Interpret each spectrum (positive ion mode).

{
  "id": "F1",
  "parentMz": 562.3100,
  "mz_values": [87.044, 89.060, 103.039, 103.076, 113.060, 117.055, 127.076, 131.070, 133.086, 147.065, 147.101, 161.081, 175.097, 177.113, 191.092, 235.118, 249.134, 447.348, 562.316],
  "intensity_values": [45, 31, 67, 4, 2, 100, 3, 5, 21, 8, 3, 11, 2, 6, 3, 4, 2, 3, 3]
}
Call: Tentatively COC(=O)COCCOCCOCCOCCOCCOCCOCCOCCOCCOCC(=O)O (C23H44O14, [M+NH4]+). Likely class: Carboxylic acids and derivatives. Confidence 0.62. It comes off at 303 s.
Ranked candidates for C23H44O14 [M+NH4]+: COC(=O)COCCOCCOCCOCCOCCOCCOCCOCCOCCOCC(=O)O, p=0.62 | something else, p=0.38
Fragment ions: m/z 177.113 C8H17O4+ | m/z 161.081 C7H13O4+ | m/z 147.065 C6H11O4+ | m/z 133.086 C6H13O3+ | m/z 131.070 C6H11O3+ | m/z 117.055 C5H9O3+ | m/z 103.076 C5H11O2+ | m/z 103.039 C4H7O3+ | m/z 89.060 C4H9O2+ | m/z 87.044 C4H7O2+

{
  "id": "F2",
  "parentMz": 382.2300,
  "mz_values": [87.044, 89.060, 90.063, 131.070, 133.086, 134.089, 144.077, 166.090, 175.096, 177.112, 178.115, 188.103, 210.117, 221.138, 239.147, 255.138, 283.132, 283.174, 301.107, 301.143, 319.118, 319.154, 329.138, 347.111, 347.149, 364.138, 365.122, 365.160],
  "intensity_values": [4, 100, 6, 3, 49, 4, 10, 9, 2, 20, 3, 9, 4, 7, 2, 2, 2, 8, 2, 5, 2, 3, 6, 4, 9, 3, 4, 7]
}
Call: Small ions: 144.077 C5H10N3O2+, 133.086 C6H13O3+, 89.060 C4H9O2+. It comes off at 298 s.

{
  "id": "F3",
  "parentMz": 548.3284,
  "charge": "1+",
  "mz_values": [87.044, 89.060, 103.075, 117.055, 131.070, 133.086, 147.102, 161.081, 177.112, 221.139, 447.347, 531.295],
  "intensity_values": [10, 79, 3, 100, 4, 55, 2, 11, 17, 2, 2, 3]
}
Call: [M+NH4]+ of C23H46O13, probably COC(=O)COCCOCCOCCOCCOCCOCCOCCOCCOCCOCCO. Likely class: Carboxylic acids and derivatives. Confidence 0.73. It comes off at 296 s.
Ranked candidates for C23H46O13 [M+NH4]+: COC(=O)COCCOCCOCCOCCOCCOCCOCCOCCOCCOCCO, p=0.73 | O=C(O)CCOCCOCCOCCOCCOCCOCCOCCOCCOCCOCCO, p=0.04 | something else, p=0.23
Fragment ions: m/z 177.112 C8H17O4+ (piece *CCOCCOCCOCCO) | m/z 161.081 C7H13O4+ | m/z 133.086 C6H13O3+ (piece *CCOCCOCCO) | m/z 117.055 C5H9O3+ | m/z 89.060 C4H9O2+ (piece *CCOCCO) | m/z 87.044 C4H7O2+

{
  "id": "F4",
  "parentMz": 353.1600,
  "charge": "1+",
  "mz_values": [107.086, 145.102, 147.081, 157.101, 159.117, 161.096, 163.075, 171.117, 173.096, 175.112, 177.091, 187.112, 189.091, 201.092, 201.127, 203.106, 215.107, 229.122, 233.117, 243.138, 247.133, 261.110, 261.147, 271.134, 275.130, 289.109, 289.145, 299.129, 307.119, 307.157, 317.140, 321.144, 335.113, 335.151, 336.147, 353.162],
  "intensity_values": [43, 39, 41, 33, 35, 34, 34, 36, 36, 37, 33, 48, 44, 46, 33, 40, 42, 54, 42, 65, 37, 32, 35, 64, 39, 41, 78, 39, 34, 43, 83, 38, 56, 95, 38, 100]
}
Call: Likely formula C18H24O7 ([M+H]+, ion C18H25O7+). Confidence 0.85. It comes off at 298 s.
Fragment ions: m/z 353.162 C18H25O7+ precursor | m/z 307.119 C16H19O6+ (loss of C2H6O) | m/z 299.129 C18H19O4+ (loss of 3 H2O) | m/z 271.134 C17H19O3+ (loss of CH6O4) | m/z 247.133 C15H19O3+ | m/z 243.138 C16H19O2+ | m/z 233.117 C14H17O3+ | m/z 229.122 C15H17O2+ | m/z 215.107 C14H15O2+ | m/z 203.106 C13H15O2+ | m/z 201.127 C14H17O+ | m/z 201.092 C13H13O2+ | m/z 189.091 C12H13O2+ | m/z 187.112 C13H15O+ | m/z 177.091 C11H13O2+ | m/z 175.112 C12H15O+ | m/z 173.096 C12H13O+ | m/z 171.117 C13H15+ | m/z 163.075 C10H11O2+ | m/z 161.096 C11H13O+ | m/z 159.117 C12H15+ | m/z 157.101 C12H13+ | m/z 147.081 C10H11O+ | m/z 145.102 C11H13+ | m/z 107.086 C8H11+

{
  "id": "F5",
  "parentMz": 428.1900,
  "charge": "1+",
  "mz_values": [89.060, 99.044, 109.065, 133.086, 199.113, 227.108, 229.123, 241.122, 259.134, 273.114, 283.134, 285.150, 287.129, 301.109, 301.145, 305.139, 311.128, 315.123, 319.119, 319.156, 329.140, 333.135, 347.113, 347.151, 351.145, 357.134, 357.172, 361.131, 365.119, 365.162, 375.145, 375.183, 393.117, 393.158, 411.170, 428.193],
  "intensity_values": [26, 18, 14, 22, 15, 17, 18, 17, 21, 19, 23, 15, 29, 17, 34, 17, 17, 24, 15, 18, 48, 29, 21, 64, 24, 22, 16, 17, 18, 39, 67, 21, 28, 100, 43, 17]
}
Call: Likely formula C20H26O9 ([M+NH4]+, ion C20H30NO9+). Confidence 0.97. It comes off at 305 s.
Fragment ions: m/z 428.193 C20H30NO9+ precursor | m/z 375.145 C20H23O7+ (loss of 2 H2O + NH3) | m/z 357.134 C20H21O6+ (loss of H9NO3) | m/z 351.145 C18H23O7+ (loss of C2H7NO2) | m/z 347.113 C18H19O7+ (loss of C2H11NO2) | m/z 333.135 C18H21O6+ (loss of C2H9NO3) | m/z 329.140 C19H21O5+ (loss of CH9NO4) | m/z 319.119 C17H19O6+ | m/z 315.123 C18H19O5+ | m/z 311.128 C19H19O4+ | m/z 305.139 C17H21O5+ | m/z 301.145 C18H21O4+ | m/z 287.129 C17H19O4+ | m/z 285.150 C18H21O3+ | m/z 283.134 C18H19O3+ | m/z 259.134 C16H19O3+ | m/z 229.123 C15H17O2+ | m/z 227.108 C15H15O2+ | m/z 199.113 C14H15O+ | m/z 133.086 C6H13O3+ | m/z 109.065 C7H9O+ | m/z 99.044 C5H7O2+ | m/z 89.060 C4H9O2+

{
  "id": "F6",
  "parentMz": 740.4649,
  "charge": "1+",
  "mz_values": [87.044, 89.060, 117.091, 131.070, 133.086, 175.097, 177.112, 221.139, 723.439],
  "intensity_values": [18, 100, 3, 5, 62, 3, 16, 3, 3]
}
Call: [M+NH4]+ of C32H66O17, probably HO-PEG16-OH, OCCOCCOCCOCCOCCOCCOCCOCCOCCOCCOCCOCCOCCOCCOCCOCCO. Likely class: Organooxygen compounds. Confidence 0.84. It comes off at 299 s.
Ranked candidates for C32H66O17 [M+NH4]+: HO-PEG16-OH, OCCOCCOCCOCCOCCOCCOCCOCCOCCOCCOCCOCCOCCOCCOCCOCCO, p=0.84 | something else, p=0.16
Fragment ions: m/z 177.112 C8H17O4+ (piece *CCOCCOCCOCCO) | m/z 133.086 C6H13O3+ (piece *CCOCCOCCO) | m/z 131.070 C6H11O3+ | m/z 89.060 C4H9O2+ (piece *CCOCCO) | m/z 87.044 C4H7O2+

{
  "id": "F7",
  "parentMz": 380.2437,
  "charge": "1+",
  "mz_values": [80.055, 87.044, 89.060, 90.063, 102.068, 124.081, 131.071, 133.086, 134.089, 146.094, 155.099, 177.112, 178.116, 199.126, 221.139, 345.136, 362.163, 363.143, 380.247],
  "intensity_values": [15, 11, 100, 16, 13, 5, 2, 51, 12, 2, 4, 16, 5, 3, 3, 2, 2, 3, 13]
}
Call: Tentative composition C21H34NO5+. Confidence 0.67. It comes off at 296 s.
Fragment ions: m/z 380.247 C21H34NO5+ precursor | m/z 87.044 C4H7O2+

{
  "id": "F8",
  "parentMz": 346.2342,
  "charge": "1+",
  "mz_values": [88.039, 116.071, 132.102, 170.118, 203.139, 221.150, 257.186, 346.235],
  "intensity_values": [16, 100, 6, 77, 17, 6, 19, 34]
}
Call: Tentative composition C16H32N3O5+. Confidence 0.52. It comes off at 296 s.
Fragment ions: m/z 346.235 C16H32N3O5+ precursor | m/z 257.186 C13H25N2O3+ (loss of C3H7NO2) | m/z 221.150 C9H21N2O4+ | m/z 203.139 C9H19N2O3+ | m/z 170.118 C9H16NO2+ | m/z 132.102 C6H14NO2+ | m/z 116.071 C5H10NO2+ | m/z 88.039 C3H6NO2+

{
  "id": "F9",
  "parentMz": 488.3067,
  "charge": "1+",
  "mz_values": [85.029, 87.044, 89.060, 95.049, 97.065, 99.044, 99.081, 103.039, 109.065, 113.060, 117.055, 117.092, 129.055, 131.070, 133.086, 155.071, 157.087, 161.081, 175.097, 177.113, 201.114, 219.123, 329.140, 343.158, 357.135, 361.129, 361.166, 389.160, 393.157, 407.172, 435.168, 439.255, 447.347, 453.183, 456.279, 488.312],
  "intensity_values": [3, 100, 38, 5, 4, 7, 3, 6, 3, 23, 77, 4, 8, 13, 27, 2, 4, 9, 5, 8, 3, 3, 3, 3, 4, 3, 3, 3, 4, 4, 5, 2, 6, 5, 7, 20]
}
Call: Likely formula C21H42O11 ([M+NH4]+, ion C21H46NO11+). Confidence 0.88. It comes off at 304 s.
Ranked candidates: OCCOCCOCCOCCOCCOCCOCCOCCOCCOCC1CO1 as [M+NH4]+, p=0.11 | COCCOCCOCCOCCOCCOCCOCCOCCOCCC(=O)OC as [M+NH4]+, p=0.09 | NCOCCOCCOCCOCCOCCOCCOCCOCCOCCOCCO as [M+H]+, p=0.05 | something else, p=0.75
Fragment ions: m/z 488.312 C21H46NO11+ precursor | m/z 177.113 C8H17O4+ | m/z 175.097 C8H15O4+ | m/z 161.081 C7H13O4+ | m/z 157.087 C8H13O3+ | m/z 133.086 C6H13O3+ | m/z 131.070 C6H11O3+ | m/z 129.055 C6H9O3+ | m/z 117.092 C6H13O2+ | m/z 117.055 C5H9O3+ | m/z 113.060 C6H9O2+ | m/z 103.039 C4H7O3+ | m/z 99.044 C5H7O2+ | m/z 95.049 C6H7O+ | m/z 89.060 C4H9O2+ | m/z 87.044 C4H7O2+

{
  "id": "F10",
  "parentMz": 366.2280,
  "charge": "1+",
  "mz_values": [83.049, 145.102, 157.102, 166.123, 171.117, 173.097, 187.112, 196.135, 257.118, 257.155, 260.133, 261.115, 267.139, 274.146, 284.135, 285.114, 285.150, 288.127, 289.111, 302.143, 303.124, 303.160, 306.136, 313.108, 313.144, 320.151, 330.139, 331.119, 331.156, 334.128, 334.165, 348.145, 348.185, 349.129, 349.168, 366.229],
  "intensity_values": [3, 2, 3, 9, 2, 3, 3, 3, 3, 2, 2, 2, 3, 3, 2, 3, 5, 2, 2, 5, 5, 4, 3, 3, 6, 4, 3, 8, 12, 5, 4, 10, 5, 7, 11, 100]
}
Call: Small ions: 171.117 C13H15+, 166.123 C10H16NO+, 157.102 C12H13+, 145.102 C11H13+, 83.049 C5H7O+. It comes off at 305 s.

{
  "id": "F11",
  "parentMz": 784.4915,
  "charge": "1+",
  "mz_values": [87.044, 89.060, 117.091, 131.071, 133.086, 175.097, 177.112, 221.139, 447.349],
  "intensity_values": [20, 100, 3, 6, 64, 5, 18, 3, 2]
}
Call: [M+NH4]+ of C34H70O18, probably HO-PEG17-OH, OCCOCCOCCOCCOCCOCCOCCOCCOCCOCCOCCOCCOCCOCCOCCOCCOCCO. Likely class: Organooxygen compounds. Confidence 0.87. It comes off at 306 s.
Ranked candidates for C34H70O18 [M+NH4]+: HO-PEG17-OH, OCCOCCOCCOCCOCCOCCOCCOCCOCCOCCOCCOCCOCCOCCOCCOCCOCCO, p=0.87 | something else, p=0.13
Fragment ions: m/z 177.112 C8H17O4+ (piece *CCOCCOCCOCCO) | m/z 175.097 C8H15O4+ | m/z 133.086 C6H13O3+ (piece *CCOCCOCCO) | m/z 131.071 C6H11O3+ | m/z 89.060 C4H9O2+ (piece *CCOCCO) | m/z 87.044 C4H7O2+

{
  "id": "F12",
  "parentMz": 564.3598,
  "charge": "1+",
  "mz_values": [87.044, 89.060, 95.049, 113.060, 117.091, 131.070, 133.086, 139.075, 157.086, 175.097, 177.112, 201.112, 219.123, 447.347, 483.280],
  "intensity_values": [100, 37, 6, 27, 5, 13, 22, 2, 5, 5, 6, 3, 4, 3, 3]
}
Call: [M+NH4]+ of C24H50O13, probably dodecaethylene glycol, OCCOCCOCCOCCOCCOCCOCCOCCOCCOCCOCCOCCO. Likely class: Organooxygen compounds. Confidence 0.86. It comes off at 303 s.
Ranked candidates for C24H50O13 [M+NH4]+: dodecaethylene glycol, OCCOCCOCCOCCOCCOCCOCCOCCOCCOCCOCCOCCO, p=0.86 | something else, p=0.14
Fragment ions: m/z 177.112 C8H17O4+ (piece *CCOCCOCCOCCO) | m/z 175.097 C8H15O4+ | m/z 157.086 C8H13O3+ | m/z 133.086 C6H13O3+ (piece *CCOCCOCCO) | m/z 131.070 C6H11O3+ | m/z 117.091 C6H13O2+ | m/z 113.060 C6H9O2+ | m/z 95.049 C6H7O+ | m/z 89.060 C4H9O2+ (piece *CCOCCO) | m/z 87.044 C4H7O2+

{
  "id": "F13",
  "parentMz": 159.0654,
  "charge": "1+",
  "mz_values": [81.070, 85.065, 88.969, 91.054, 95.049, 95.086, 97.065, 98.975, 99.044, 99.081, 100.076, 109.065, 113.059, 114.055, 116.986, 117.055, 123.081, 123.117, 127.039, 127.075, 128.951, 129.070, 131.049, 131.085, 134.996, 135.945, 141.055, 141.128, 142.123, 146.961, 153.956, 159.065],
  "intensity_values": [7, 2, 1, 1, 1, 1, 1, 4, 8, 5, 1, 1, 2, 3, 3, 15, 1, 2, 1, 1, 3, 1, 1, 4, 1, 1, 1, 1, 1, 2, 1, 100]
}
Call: Likely formula C7H10O4 ([M+H]+, ion C7H11O4+). Confidence 0.86. It comes off at 298 s.
Fragment ions: m/z 159.065 C7H11O4+ precursor | m/z 127.039 C6H7O3+ (loss of CH4O) | m/z 117.055 C5H9O3+ (loss of C2H2O) | m/z 113.059 C6H9O2+ (loss of CH2O2) | m/z 99.044 C5H7O2+ (loss of C2H4O2) | m/z 97.065 C6H9O+ (loss of CH2O3) | m/z 95.049 C6H7O+ (loss of CH2O2 + H2O) | m/z 85.065 C5H9O+ (loss of C2H2O3) | m/z 81.070 C6H9+ (loss of CH2O4)

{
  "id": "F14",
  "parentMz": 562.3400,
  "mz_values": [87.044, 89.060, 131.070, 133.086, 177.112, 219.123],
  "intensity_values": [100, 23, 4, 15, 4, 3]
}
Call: Formula candidates: C28H52NO8S+ (score 0.51, explains 100%); C31H48NO8+ (score 0.09, explains 95%). Assuming C28H52NO8S+: assigned ions: 131.070 C6H11O3+, 87.044 C4H7O2+. It comes off at 305 s.

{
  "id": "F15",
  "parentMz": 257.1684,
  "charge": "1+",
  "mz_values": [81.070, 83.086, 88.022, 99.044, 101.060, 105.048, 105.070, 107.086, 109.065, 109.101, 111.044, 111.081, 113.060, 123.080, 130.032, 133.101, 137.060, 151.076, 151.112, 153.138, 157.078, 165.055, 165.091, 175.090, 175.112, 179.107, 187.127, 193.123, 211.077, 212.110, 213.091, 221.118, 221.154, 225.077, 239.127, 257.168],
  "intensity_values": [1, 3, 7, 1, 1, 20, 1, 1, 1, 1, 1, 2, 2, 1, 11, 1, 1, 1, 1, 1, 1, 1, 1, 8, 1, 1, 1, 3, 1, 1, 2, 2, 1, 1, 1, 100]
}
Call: Formula candidates: C13H25N2OS+ (score 0.60, explains 62%). Top candidate: [M+H]+ of C13H24N2OS. Assuming C13H25N2OS+: fragments: 212.110 C11H18NOS+, 187.127 C9H19N2S+, 175.090 C7H15N2OS+, 153.138 C9H17N2+, 151.112 C10H15O+, 133.101 C10H13+, 130.032 C5H8NOS+, 123.080 C8H11O+, 111.081 C7H11O+, 109.101 C8H13+, 109.065 C7H9O+, 107.086 C8H11+, 105.070 C8H9+, 105.048 C3H9N2S+, 88.022 C3H6NS+, 83.086 C6H11+, 81.070 C6H9+. It comes off at 301 s.

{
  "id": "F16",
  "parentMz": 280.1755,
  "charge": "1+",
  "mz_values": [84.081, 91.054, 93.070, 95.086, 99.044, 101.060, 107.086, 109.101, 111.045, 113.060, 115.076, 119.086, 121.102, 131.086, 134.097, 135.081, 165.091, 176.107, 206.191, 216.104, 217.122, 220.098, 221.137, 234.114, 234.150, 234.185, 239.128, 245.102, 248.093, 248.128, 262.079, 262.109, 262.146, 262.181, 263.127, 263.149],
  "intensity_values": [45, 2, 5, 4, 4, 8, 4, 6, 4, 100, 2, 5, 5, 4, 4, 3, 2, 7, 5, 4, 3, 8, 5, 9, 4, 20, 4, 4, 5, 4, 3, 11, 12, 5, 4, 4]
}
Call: Tentative composition C12H26NO6+. Confidence 0.53. It comes off at 302 s.
Fragment ions: m/z 176.107 C11H14NO+ | m/z 121.102 C9H13+ | m/z 119.086 C9H11+ | m/z 113.060 C6H9O2+ | m/z 111.045 C6H7O2+ | m/z 109.101 C8H13+ | m/z 101.060 C5H9O2+ | m/z 95.086 C7H11+ | m/z 93.070 C7H9+ | m/z 84.081 C5H10N+

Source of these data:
Source given for the study: environmental samples
MS platform: Q Exactive
Study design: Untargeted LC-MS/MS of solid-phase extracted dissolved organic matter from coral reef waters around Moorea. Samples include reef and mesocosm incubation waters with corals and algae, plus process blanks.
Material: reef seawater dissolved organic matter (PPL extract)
Extract: solid-phase extraction (PPL)
Setting: coral reef, Moorea
Dataset: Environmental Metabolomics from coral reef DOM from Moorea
